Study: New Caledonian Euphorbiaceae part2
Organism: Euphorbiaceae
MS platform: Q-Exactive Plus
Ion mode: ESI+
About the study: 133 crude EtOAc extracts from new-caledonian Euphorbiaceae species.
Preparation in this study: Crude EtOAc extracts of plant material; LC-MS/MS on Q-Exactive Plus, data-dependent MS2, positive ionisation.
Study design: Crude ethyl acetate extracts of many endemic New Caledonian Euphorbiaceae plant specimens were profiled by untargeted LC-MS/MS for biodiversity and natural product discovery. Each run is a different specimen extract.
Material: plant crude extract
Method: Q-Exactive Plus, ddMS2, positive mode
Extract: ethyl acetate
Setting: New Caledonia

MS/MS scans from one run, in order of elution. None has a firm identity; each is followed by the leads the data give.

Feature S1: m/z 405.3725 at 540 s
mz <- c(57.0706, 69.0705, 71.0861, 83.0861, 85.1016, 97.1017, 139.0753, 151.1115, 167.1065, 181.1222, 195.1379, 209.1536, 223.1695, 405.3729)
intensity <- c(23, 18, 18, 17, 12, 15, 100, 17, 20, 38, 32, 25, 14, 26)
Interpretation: Small ions: 97.1017 C7H13+, 85.1016 C6H13+, 83.0861 C6H11+, 71.0861 C5H11+, 69.0705 C5H9+.

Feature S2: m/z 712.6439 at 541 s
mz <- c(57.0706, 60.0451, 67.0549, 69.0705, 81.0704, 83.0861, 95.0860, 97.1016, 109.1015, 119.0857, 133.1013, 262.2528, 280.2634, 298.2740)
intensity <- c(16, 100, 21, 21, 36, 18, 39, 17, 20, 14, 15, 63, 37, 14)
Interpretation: Small ions: 133.1013 C10H13+, 119.0857 C9H11+, 109.1015 C8H13+, 97.1016 C7H13+, 95.0860 C7H11+, 83.0861 C6H11+, 81.0704 C6H9+, 69.0705 C5H9+, 67.0549 C5H7+.

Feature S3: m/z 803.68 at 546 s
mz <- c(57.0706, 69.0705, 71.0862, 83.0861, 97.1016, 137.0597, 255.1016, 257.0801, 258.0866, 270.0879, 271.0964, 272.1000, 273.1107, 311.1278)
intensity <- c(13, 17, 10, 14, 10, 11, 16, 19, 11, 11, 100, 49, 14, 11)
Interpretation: Small ions: 97.1016 C7H13+, 83.0861 C6H11+, 71.0862 C5H11+, 69.0705 C5H9+.

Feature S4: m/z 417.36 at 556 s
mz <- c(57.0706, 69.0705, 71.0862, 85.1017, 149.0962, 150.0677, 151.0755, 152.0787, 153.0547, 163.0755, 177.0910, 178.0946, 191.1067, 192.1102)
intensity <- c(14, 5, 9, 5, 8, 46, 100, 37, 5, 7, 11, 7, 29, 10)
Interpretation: Small ions: 149.0962 C10H13O+, 71.0862 C5H11+.

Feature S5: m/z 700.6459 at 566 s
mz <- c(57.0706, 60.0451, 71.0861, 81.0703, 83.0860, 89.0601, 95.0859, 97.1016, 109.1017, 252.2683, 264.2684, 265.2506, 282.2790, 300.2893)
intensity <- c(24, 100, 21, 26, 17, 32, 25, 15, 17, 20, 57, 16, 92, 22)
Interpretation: Small ions: 109.1017 C8H13+, 97.1016 C7H13+, 95.0859 C7H11+, 89.0601 C4H9O2+, 83.0860 C6H11+, 81.0703 C6H9+, 71.0861 C5H11+. Possible markers: 89.0601 (polyethylene glycol unit).

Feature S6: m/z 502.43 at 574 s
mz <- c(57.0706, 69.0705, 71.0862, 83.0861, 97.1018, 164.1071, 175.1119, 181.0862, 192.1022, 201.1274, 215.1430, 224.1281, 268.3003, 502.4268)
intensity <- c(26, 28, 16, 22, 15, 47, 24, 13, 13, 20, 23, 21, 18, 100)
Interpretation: Small ions: 164.1071 C10H14NO+, 97.1018 C7H13+, 83.0861 C6H11+, 71.0862 C5H11+, 69.0705 C5H9+.

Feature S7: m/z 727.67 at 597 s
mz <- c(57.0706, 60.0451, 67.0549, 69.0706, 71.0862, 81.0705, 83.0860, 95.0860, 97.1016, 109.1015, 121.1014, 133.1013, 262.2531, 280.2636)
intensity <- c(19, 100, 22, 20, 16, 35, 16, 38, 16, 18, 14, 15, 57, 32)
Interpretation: Small ions: 133.1013 C10H13+, 109.1015 C8H13+, 97.1016 C7H13+, 95.0860 C7H11+, 83.0860 C6H11+, 81.0705 C6H9+, 71.0862 C5H11+.

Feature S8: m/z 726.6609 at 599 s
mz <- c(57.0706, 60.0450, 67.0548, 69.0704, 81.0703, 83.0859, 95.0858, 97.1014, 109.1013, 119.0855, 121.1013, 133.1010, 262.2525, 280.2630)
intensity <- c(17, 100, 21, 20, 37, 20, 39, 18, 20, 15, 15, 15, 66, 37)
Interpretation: Small ions: 133.1010 C10H13+, 119.0855 C9H11+, 109.1013 C8H13+, 97.1014 C7H13+, 95.0858 C7H11+, 83.0859 C6H11+, 81.0703 C6H9+, 69.0704 C5H9+, 67.0548 C5H7+, 60.0450 C2H6NO+.

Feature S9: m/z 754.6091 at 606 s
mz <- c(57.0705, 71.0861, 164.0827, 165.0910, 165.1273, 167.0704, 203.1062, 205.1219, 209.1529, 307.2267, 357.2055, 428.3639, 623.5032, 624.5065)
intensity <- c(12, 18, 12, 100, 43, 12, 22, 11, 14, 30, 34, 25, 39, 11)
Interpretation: Small ions: 165.1273 C11H17O+, 71.0861 C5H11+, 57.0705 C4H9+.

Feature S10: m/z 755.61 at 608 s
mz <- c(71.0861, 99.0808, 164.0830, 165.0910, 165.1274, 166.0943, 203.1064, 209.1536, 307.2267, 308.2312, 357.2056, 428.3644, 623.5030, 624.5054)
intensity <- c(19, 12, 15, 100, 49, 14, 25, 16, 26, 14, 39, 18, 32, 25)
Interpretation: Small ions: 165.1274 C11H17O+, 99.0808 C6H11O+, 71.0861 C5H11+.

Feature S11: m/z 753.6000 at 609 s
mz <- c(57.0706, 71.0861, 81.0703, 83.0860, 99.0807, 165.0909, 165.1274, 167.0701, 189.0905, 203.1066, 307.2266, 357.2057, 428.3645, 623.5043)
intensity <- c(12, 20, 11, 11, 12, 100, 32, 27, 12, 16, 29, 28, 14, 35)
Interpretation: Small ions: 165.1274 C11H17O+, 99.0807 C6H11O+, 83.0860 C6H11+, 81.0703 C6H9+, 71.0861 C5H11+.

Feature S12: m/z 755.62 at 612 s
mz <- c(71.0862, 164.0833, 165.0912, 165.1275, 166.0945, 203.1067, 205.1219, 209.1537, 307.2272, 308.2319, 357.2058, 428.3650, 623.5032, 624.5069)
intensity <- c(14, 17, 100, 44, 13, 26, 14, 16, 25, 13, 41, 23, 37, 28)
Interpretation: Small ions: 165.1275 C11H17O+.

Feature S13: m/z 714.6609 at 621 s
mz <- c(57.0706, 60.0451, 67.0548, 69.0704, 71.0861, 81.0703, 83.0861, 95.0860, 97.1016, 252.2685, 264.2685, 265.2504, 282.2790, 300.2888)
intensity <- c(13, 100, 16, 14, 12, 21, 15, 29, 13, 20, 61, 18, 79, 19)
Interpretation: Small ions: 97.1016 C7H13+, 95.0860 C7H11+, 83.0861 C6H11+, 81.0703 C6H9+, 71.0861 C5H11+, 69.0704 C5H9+, 67.0548 C5H7+.

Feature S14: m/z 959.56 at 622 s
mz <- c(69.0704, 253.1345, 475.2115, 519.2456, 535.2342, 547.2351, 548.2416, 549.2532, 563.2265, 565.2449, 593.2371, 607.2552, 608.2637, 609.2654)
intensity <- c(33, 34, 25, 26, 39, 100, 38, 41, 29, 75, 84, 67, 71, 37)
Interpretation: Small ions: 69.0704 C5H9+.

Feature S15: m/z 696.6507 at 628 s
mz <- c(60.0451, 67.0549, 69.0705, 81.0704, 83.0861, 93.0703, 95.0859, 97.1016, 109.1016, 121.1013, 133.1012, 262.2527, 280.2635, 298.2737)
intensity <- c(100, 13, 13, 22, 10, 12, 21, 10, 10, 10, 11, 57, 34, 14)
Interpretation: Small ions: 133.1012 C10H13+, 109.1016 C8H13+, 97.1016 C7H13+, 95.0859 C7H11+, 93.0703 C7H9+, 83.0861 C6H11+, 81.0704 C6H9+, 69.0705 C5H9+, 67.0549 C5H7+.

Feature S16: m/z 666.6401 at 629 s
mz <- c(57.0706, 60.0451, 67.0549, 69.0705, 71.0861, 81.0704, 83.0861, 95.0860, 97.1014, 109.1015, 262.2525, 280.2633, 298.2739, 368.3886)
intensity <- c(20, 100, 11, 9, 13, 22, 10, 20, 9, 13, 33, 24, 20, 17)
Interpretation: Small ions: 109.1015 C8H13+, 97.1014 C7H13+, 95.0860 C7H11+, 83.0861 C6H11+, 81.0704 C6H9+, 71.0861 C5H11+, 69.0705 C5H9+, 67.0549 C5H7+.

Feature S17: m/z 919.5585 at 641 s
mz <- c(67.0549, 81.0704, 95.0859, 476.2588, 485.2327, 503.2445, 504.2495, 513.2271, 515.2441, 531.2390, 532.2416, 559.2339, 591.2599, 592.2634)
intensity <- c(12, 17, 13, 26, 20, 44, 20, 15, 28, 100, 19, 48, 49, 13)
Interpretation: Small ions: 95.0859 C7H11+, 81.0704 C6H9+, 67.0549 C5H7+.

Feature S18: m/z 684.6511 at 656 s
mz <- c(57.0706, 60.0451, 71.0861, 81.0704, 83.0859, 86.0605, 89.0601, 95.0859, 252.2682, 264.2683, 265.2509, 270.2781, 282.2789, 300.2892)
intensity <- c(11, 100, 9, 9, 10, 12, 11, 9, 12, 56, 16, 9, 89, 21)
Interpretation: Small ions: 95.0859 C7H11+, 89.0601 C4H9O2+, 86.0605 C4H8NO+, 83.0859 C6H11+, 81.0704 C6H9+, 71.0861 C5H11+.
